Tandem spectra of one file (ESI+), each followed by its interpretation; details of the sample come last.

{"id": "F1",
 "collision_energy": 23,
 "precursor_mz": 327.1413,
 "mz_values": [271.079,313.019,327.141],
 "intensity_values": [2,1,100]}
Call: Ion formula probably C14H24NaO7+. Confidence 0.81. Observed at 1.8 min.
Peak assignments: 271.079 C10H16NaO7+ (C4H8 lost); 327.141 C14H24NaO7+ precursor

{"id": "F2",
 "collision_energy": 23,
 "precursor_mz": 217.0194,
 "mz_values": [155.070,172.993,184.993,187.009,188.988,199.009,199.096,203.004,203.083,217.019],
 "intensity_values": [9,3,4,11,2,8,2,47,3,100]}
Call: Mass differences fit H2O to 199.009, CH2O to 187.009. Candidate ion formulas, none certain: C7H10N2O2PS+ (score 0.28, explains 60%); C5H13O5S2+ (score 0.08, explains 52%). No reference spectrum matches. Observed at 1.8 min.

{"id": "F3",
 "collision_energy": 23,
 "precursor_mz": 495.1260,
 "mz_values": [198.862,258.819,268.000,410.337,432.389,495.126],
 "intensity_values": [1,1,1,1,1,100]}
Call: Ion formula probably C24H24NaO10+. This ion alone may not settle the call. Observed at 1.8 min.

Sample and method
Source: Homo sapiens
Instrument: Thermo Orbitrap Exploris 240
Study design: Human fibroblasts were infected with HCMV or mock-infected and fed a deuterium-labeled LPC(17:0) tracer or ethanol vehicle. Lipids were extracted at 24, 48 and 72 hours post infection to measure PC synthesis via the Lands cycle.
Sample: material: cultured fibroblast cells; strain: HFF-hTERT fibroblasts; time: 24 hours post infection; treatment: mock infection; infection status: Uninfected
Study: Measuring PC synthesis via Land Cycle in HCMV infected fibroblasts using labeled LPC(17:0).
